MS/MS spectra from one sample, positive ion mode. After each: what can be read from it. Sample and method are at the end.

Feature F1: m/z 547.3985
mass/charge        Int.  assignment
   305.1390       10000 C17H21O5+
   193.0123        6245   C9H5O5+
   306.1429        2466
   194.0149         930
   323.1606         735
   324.1605         568
   545.5451         519
   259.0498         433
   545.2567         406
   186.0993         373
   544.4891         352
   489.5223         335
   545.4925         319
   263.1646         314
   436.2375         265
   530.4464         265
   416.2243         211
   488.3717         200
ID: Likely formula C33H54O6 ([M+H]+, ion C33H55O6+). Class: Benzene and substituted derivatives. RT 10.8 min.
Structure candidates for C33H54O6 [M+H]+, most likely first: Tris(2-ethylhexyl)trimellitate, CCCCC(CC)COC(=O)c1ccc(C(=O)OCC(CC)CCCC)c(C(=O)OCC(CC)CCCC)c1 (27%) | trioctyl benzene-1,2,4-tricarboxylate, CCCCCCCCOC(=O)c1ccc(C(=O)OCCCCCCCC)c(C(=O)OCCCCCCCC)c1 (19%) | tris(6-methylheptyl) benzene-1,2,4-tricarboxylate, CC(C)CCCCCOC(=O)c1ccc(C(=O)OCCCCCC(C)C)c(C(=O)OCCCCCC(C)C)c1 (5%) | trioctan-2-yl benzene-1,2,4-tricarboxylate, CCCCCCC(C)OC(=O)c1ccc(C(=O)OC(C)CCCCCC)c(C(=O)OC(C)CCCCCC)c1 (4%) | other (45%)

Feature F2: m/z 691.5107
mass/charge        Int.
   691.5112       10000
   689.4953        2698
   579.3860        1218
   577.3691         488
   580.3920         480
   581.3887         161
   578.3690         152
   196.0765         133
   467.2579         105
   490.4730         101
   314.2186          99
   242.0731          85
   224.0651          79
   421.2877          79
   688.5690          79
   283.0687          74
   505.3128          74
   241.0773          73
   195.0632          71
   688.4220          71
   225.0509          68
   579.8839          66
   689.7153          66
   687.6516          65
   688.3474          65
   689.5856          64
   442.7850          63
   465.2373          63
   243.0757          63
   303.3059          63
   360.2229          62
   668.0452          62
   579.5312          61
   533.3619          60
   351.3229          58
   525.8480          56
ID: Best ion formula, uncertain: C39H72NaO8+. This ion alone may not settle the call. RT 11.0 min.

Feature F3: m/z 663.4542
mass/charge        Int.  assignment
   495.2625       10000
   551.3289        6362 C34H48O4P+
   439.2032        3953 C26H32O4P+
   552.3385        3677 C34H49O4P+•
   607.3880        2625 C38H56O4P+ (loss of C4H8)
   496.2664        2517
   440.2081        1207
   307.1028         810
   608.3892         696
   265.1013         664   C21H13+
   380.2764         656
   314.2710         632
   351.9735         615
   515.2977         607
   611.9961         583
   661.5862         583
   250.2138         567
   325.1974         559
   429.2808         543
   551.4732         543
   602.4545         518
   661.5345         486
   440.1234         461
   454.4078         461
   191.1014         453
   439.1248         437
   441.2150         429
   521.4866         429
   604.3995         413
   553.3265         397
   639.1652         397
   487.4054         373
   644.4881         348
   498.2305         308
   660.6480         308
   333.0887         291
ID: Likely Tris(2,4-di-tert-butylphenyl)phosphate, CC(C)(C)c1ccc(OP(=O)(Oc2ccc(C(C)(C)C)cc2C(C)(C)C)Oc2ccc(C(C)(C)C)cc2C(C)(C)C)c(C(C)(C)C)c1 (C42H63O4P, [M+H]+). Class: Organic phosphoric acids and derivatives. RT 11.3 min.
Structure candidates for C42H63O4P [M+H]+, most likely first: Tris(2,4-di-tert-butylphenyl)phosphate, CC(C)(C)c1ccc(OP(=O)(Oc2ccc(C(C)(C)C)cc2C(C)(C)C)Oc2ccc(C(C)(C)C)cc2C(C)(C)C)c(C(C)(C)C)c1 (80%) | other (20%)

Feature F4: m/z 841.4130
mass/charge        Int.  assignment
   563.2272       10000 C32H35O9+
   619.2901        6021 C36H43O9+
   620.2963        3176 C36H44O9+•
   564.2244        2896
   415.1740        2352 C23H27O7+
   471.2326        1761 C34H31O2+
   416.1745        1481
   675.3428        1443
   711.2871        1443
   219.1713        1355
   433.1949        1278   C34H25+
   676.3739        1104 C44H52O6+•
   619.5836        1007
   311.1121         997 C15H19O7+
   471.2734         948 C28H39O6+
   621.2973         948
   677.3792         910
   565.2379         871
   598.4750         823
   329.1221         794 C15H21O8+
   620.4366         726
   626.3887         668
   617.4305         659
   580.4160         649
   676.3336         639
   681.4357         629
   767.3530         620
   205.0789         610
   547.4161         610 C37H55O3+
   474.3148         581
   309.1325         552 C16H21O6+
   201.0923         523
   453.2247         523 C27H33O6+
   285.0862         513
   298.1108         484
   453.3356         474 C30H45O3+
ID: Tentatively CC(C)(C)c1cc(CCC(=O)OCC(COC(=O)CCc2ccc(O)cc2)(COC(=O)CCc2ccc(O)cc2)COC(=O)CCc2ccc(O)cc2)cc(C(C)(C)C)c1O (C49H60O12, [M+H]+). Class: Carboxylic acids and derivatives. A better scan would help confirm this. RT 10.7 min.
Structure candidates for C49H60O12 [M+H]+, most likely first: CC(C)(C)c1cc(CCC(=O)OCC(COC(=O)CCc2ccc(O)cc2)(COC(=O)CCc2ccc(O)cc2)COC(=O)CCc2ccc(O)cc2)cc(C(C)(C)C)c1O (59%) | other (41%)

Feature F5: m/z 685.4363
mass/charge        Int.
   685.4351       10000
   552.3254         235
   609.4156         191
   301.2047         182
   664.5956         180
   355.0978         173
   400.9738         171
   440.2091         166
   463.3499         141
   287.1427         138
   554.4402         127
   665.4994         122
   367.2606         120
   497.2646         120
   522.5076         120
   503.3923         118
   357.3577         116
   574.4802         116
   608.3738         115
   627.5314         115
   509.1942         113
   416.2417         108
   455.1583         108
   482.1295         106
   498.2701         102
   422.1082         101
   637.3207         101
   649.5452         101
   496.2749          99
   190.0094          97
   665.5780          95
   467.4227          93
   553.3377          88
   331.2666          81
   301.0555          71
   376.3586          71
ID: Best ion formula, uncertain: C42H63NaO4P+. A better scan would help confirm this. RT 11.3 min.

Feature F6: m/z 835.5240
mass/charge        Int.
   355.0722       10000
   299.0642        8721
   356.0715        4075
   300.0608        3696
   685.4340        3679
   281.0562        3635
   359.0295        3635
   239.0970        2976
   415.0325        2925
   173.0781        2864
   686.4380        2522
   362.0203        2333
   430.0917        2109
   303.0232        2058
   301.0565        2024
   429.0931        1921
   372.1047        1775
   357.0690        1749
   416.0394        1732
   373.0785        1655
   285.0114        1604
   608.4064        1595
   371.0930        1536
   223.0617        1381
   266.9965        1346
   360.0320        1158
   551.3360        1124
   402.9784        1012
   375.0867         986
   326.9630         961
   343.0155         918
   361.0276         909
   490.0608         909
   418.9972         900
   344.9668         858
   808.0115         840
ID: Likely siloxane background ion. RT 11.4 min.

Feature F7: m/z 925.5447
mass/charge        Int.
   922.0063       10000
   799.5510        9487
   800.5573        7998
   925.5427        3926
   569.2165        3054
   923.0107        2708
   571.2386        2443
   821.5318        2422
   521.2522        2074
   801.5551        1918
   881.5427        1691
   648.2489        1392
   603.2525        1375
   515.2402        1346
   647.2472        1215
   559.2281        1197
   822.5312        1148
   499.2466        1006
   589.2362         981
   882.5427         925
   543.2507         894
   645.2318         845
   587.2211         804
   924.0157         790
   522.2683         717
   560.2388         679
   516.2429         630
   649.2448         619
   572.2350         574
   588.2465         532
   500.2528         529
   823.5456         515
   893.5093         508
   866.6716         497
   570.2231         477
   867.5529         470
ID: Best ion formula, uncertain: C55H74N4NaO7+. RT 11.5 min.

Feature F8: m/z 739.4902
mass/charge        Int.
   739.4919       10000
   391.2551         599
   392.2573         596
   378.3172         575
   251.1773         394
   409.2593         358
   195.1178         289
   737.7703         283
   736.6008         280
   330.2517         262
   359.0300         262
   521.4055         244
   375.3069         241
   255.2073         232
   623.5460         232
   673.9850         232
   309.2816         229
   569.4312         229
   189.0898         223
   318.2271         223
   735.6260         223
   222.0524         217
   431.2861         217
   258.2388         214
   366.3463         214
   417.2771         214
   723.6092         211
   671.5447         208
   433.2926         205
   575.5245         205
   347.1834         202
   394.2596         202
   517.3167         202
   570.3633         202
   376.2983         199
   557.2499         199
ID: Best ion formula, uncertain: C41H72O9P+. This ion alone may not settle the call. RT 11.0 min.

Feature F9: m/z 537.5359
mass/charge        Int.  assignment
   282.2790       10000 C18H36NO+
   299.3054        2036 C18H39N2O+
   283.2835        1436
   281.2972        1204
   300.3115         385
   309.3204         252
   522.4648         245
   254.2702         206
ID: Likely formula C34H68N2O2 ([M+H]+, ion C34H69N2O2+). A better scan would help confirm this. RT 11.4 min.
Structure candidates for C34H68N2O2 [M+H]+, most likely first: N-[2-(hexadecanoylamino)ethyl]hexadecanamide, CCCCCCCCCCCCCCCC(=O)NCCNC(=O)CCCCCCCCCCCCCCC (45%) | other (55%)

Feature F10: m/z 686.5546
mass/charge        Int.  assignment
   241.0703       10000 C11H13O6+
   223.0583        5688
   239.0524        5449
   221.0452        3887  C11H9O5+
   195.0670        2805 C13H9NO+•
   197.0773        1575
   179.0376        1383
   465.2485         995
   297.1305         930
   295.1162         902 C15H19O6+
   242.0700         864
   240.0553         700
   189.1571         623
   578.3978         607
   467.2778         547
   282.2295         530
   342.0262         530
   517.0577         503
   386.2737         487
   606.2269         487
   619.5900         465
   237.2272         454
   270.1398         454
   193.0506         448
   558.5041         443
   577.3688         443
   213.0755         432 C10H13O5+
   467.3694         416
   311.1495         388
   631.3093         383
   225.0699         372
   579.3807         372
   671.4174         366
   221.2223         361
   299.0700         361
   243.0761         356
ID: Best ion formula, uncertain: C39H76NO8+. A better scan would help confirm this. RT 11.0 min.

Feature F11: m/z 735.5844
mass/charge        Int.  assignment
   391.2592       10000 C22H35N2O4+
   521.3954        7915 C30H53N2O5+
   735.5944        4958 C43H79N2O7+ precursor
   409.2739        4158
   279.1332        3503 C14H19N2O4+
   651.5250        2413
   522.4019        2273 C30H54N2O5+•
   392.2611        2249
   497.2876        1777
   539.3998        1694
   523.4008        1421 C31H55O6+
   280.1422        1414 C14H20N2O4+•
   494.4079        1381 C29H54N2O4+•
   493.4093        1207 C27H57O7+
   427.2811        1182 C22H39N2O6+
   299.2458        1041
   623.4604        1008 C35H63N2O7+
   265.1584         975  C19H21O+
   427.3649         975
   410.2694         959
   381.2789         909 C26H37O2+
   465.3371         868
   625.4790         835
   229.1272         818
   271.0878         810
   375.3017         810 C23H39N2O2+
   624.4834         810 C36H66NO7+
   477.3839         801
   201.1620         793
   315.1629         752
   387.3080         728
   267.1799         719 C12H27O6+
   521.4684         719 C32H61N2O3+
   521.3427         677
   393.2740         670 C22H37N2O4+
   733.5494         670
ID: Best ion formula, uncertain: C43H79N2O7+. RT 11.0 min.

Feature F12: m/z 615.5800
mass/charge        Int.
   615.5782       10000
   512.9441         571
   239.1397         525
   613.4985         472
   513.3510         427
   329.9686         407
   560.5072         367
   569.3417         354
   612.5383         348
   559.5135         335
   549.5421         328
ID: Best ion formula, uncertain: C38H76N2NaO2+. This ion alone may not settle the call. RT 11.6 min.

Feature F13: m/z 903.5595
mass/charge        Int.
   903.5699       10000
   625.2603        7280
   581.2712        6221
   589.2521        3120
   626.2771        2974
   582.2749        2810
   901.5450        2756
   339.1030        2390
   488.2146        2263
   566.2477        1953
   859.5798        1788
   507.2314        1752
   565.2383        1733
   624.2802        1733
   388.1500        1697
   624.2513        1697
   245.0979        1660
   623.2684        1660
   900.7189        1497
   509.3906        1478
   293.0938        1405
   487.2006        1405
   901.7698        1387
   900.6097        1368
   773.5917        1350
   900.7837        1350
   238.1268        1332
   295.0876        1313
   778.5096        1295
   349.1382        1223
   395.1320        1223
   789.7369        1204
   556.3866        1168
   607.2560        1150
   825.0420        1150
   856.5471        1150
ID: Best ion formula, uncertain: C55H75N4O7+. A better scan would help confirm this. RT 11.3 min.

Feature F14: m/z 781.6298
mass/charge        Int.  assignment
   336.1436       10000 C17H22NO6+
   290.1401        3042 C19H18N2O+•
   244.1349        2874
   318.1334        2571 C17H20NO5+
   246.1465        2108
   334.1292         970 C17H20NO6+
   218.1517         924
   393.2086         884
   247.1519         823
   779.6172         752
   392.2046         731 C21H30NO6+
   308.1473         706
   394.2502         660
   293.1574         650
   674.4697         645
   471.2982         599
   778.5506         594
   273.1271         584  C20H17O+
   779.5781         559
   354.1607         533
   274.1501         518
   292.1528         503 C16H22NO4+
   336.2033         493
   633.4852         493
   291.1390         457 C20H19O2+
   218.1168         452 C13H16NO2+
   699.6043         452 C44H79N2O4+ (loss of CH6O4)
   319.1110         447
   557.2928         442
   410.2169         437 C21H32NO7+
   316.1119         427
   391.2577         427 C22H35N2O4+
   262.1448         417
   297.1294         411 C10H21N2O8+
   378.2531         406
   358.0581         401
ID: Best ion formula, uncertain: C45H85N2O8+. This ion alone may not settle the call. RT 11.0 min.

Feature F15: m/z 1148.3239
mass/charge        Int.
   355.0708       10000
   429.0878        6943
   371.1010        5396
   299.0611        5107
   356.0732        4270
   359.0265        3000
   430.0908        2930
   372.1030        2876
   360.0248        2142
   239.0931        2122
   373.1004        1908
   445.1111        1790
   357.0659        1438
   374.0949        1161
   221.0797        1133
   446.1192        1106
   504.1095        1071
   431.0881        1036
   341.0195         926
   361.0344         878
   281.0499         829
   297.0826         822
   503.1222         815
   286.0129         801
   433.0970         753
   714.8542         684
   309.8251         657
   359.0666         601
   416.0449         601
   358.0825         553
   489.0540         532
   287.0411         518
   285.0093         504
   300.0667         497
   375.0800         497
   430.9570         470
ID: Likely siloxane background ion. RT 11.1 min.

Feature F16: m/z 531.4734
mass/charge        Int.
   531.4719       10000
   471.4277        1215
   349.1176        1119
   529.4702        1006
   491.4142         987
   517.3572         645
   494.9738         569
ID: Best ion formula, uncertain: C33H64NaO3+. This ion alone may not settle the call. RT 10.7 min.

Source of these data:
Source: Trachymyrmex septentrionalis fungus garden
Acquired on: maXis
Extract: dichloromethane/methanol
Method: C18 reversed phase, ESI, maXis Q-TOF
Material: fungus garden
Study: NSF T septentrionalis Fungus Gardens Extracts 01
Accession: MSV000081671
